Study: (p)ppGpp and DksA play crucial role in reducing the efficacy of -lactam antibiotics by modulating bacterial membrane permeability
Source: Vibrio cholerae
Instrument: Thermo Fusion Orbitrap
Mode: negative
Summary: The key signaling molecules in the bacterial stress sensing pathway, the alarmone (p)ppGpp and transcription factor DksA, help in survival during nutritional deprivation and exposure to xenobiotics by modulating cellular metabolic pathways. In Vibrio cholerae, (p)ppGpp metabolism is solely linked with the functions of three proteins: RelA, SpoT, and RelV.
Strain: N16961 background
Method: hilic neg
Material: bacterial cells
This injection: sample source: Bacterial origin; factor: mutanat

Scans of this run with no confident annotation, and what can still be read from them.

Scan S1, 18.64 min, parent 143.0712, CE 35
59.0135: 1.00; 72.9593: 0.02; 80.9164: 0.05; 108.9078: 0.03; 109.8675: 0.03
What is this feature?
C7H11O3-; most likely C7H12O3 as [M-H]-. No structure assigned. (p = 0.84) The spectrum may be mixed.
Assigned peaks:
m/z 59.0135 C2H3O2- loss of C5H8O

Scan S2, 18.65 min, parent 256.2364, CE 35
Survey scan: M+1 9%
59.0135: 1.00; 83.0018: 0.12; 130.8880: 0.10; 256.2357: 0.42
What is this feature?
C16H31O2-; most likely C16H32O2 as [M-H]-. No structure assigned. The selected precursor is its M+1 isotope peak. (p = 0.71)

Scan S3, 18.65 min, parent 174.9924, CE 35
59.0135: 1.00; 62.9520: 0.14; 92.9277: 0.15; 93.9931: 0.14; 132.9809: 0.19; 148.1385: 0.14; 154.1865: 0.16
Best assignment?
Precursor loses C2H2O to 132.9809.

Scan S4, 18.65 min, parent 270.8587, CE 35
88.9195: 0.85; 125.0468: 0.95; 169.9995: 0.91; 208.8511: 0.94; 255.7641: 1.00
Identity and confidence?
Reads as inorganic or metal-containing ion. (p = 0.65)

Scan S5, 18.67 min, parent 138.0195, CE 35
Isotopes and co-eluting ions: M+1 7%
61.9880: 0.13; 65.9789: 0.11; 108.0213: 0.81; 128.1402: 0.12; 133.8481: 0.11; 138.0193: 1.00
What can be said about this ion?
Composition C6H4NO3-; not identified further.

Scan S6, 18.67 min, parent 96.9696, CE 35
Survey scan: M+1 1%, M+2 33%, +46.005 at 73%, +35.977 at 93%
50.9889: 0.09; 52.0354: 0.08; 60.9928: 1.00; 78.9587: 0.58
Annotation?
Composition CH2ClO3-; not identified further. A better scan would help confirm this. (p = 0.92).
Assigned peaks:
m/z 78.9587 CClO2- loss of H2O
m/z 60.9928 CHO3- loss of HCl

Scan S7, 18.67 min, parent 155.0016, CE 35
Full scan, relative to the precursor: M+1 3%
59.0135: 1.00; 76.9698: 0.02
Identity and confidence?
Ion formula probably C3H7O5S-. The call may need more than this one scan. (p = 0.83).
Structure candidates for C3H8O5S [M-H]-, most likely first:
LLQ, O=S(=O)(O)CC(O)CO 45%
2,2-dihydroxypropane-1-sulfonic acid, CC(O)(O)CS(=O)(=O)O 3%
something else 52%
Assigned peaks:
m/z 59.0135 C2H3O2- loss of CH4O3S

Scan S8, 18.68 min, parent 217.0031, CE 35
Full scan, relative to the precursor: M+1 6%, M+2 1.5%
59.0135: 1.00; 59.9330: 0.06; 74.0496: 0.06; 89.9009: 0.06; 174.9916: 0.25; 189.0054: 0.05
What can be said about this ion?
Precursor loses C2H2O to 174.9916.

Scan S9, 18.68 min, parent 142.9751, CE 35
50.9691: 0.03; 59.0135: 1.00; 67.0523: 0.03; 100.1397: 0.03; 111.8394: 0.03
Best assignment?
Ion formula probably C2H4ClO5-. This ion alone may not settle the call. (p = 0.82) The spectrum may be mixed.

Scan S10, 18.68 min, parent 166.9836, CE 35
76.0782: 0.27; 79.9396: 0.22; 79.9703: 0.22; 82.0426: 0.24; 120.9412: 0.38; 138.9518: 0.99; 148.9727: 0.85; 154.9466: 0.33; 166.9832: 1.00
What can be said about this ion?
Reads as inorganic or metal-containing ion. (p = 0.80)

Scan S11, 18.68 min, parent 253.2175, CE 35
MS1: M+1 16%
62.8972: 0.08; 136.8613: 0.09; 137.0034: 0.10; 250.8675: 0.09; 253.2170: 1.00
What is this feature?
Ion formula probably C16H29O2-.

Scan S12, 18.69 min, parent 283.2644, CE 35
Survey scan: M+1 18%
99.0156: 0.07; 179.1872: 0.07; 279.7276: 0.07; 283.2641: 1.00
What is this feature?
Ion formula probably C18H35O2-.

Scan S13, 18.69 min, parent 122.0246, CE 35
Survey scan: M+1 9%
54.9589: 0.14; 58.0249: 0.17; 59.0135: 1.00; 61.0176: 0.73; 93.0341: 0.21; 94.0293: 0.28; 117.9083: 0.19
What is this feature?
C6H4NO2-; most likely C6H5NO2 as [M-H]-. No structure assigned.

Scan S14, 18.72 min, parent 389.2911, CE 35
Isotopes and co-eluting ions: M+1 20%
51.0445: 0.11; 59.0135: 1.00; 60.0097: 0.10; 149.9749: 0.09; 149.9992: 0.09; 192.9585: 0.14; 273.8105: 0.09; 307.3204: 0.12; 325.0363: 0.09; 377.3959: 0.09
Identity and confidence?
Ion formula probably C21H41O6-. (p = 0.89).
Assigned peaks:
m/z 59.0135 C2H3O2-

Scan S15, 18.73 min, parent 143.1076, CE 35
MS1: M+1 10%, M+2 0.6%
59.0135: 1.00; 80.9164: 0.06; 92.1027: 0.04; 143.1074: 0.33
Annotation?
C8H15O2-; most likely C8H16O2 as [M-H]-. No structure assigned. (p = 0.83).
Structure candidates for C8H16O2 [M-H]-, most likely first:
Hexyl acetate, CCCCCCOC(C)=O 25%
something else 75%
Assigned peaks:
m/z 143.1074 C8H15O2- precursor
m/z 59.0135 C2H3O2- loss of C6H12

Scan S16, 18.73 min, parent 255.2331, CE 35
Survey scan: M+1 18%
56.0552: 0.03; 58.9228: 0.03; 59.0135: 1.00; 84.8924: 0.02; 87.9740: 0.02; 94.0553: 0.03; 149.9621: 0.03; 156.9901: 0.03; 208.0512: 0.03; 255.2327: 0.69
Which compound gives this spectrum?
C16H31O2-; most likely C16H32O2 as [M-H]-. No structure assigned. A better scan would help confirm this. (p = 0.87).
Structure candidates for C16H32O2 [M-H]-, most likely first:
Tetradecyl acetate, CCCCCCCCCCCCCCOC(C)=O 14%
tetradecan-2-yl acetate, CCCCCCCCCCCCC(C)OC(C)=O 4%
tetradecan-5-yl acetate, CCCCCCCCCC(CCCC)OC(C)=O 3%
tetradecan-6-yl acetate, CCCCCCCCC(CCCCC)OC(C)=O 3%
something else 76%
Assigned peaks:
m/z 255.2327 C16H31O2- precursor
m/z 59.0135 C2H3O2- loss of C14H28

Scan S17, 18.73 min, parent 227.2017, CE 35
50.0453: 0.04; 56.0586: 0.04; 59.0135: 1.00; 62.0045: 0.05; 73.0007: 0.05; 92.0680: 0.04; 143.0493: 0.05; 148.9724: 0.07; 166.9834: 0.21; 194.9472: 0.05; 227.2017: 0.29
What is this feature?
Composition C14H27O2-; not identified further. A better scan would help confirm this. (p = 0.98) The spectrum may be mixed.
Assigned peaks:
m/z 227.2017 C14H27O2- precursor
m/z 59.0135 C2H3O2- loss of C12H24

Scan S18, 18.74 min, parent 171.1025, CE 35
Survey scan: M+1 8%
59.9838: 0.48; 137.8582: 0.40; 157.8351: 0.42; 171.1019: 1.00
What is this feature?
Ion formula probably C9H15O3-.

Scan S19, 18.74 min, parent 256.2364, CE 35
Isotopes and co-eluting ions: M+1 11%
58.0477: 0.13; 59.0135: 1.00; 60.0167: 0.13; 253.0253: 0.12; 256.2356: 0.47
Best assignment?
Composition C16H31O2-; not identified further. The selected precursor is its M+1 isotope peak. (p = 0.97)

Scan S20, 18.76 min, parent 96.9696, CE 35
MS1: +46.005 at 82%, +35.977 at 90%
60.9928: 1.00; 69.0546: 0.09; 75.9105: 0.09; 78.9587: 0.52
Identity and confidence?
Ion formula probably CH2ClO3-. A better scan would help confirm this. (p = 0.83).
Assigned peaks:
m/z 78.9587 CClO2- loss of H2O
m/z 60.9928 CHO3- loss of HCl

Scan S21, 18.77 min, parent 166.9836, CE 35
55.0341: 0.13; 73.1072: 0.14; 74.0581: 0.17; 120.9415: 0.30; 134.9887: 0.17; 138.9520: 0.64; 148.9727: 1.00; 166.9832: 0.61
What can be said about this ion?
Reads as inorganic or metal-containing ion. A better scan would help confirm this. (p = 0.78)

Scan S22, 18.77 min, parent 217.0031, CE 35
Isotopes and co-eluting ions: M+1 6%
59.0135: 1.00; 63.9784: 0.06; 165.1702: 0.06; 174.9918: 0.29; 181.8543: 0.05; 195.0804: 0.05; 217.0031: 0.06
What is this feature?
Precursor loses C2H2O to 174.9918.

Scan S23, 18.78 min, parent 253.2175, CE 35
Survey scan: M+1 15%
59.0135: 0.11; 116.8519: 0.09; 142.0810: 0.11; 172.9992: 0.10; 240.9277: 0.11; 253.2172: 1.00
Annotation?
Ion formula probably C16H29O2-.

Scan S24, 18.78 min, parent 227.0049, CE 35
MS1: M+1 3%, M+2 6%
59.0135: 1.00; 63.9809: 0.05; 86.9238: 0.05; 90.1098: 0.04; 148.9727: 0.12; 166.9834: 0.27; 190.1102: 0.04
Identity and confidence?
Precursor loses C2H4O2 to 166.9834. Formula candidates: C6H11O5S2- 0.50. The first would be C6H12O5S2 as [M-H]-. Assuming C6H11O5S2-: main product ions: 166.9834 C4H7O3S2-, 148.9727 C4H5O2S2-, 59.0135 C2H3O2-.

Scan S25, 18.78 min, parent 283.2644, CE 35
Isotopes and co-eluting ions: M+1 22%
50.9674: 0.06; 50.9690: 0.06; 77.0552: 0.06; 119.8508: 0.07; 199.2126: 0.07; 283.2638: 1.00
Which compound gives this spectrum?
Ion formula probably C18H35O2-.
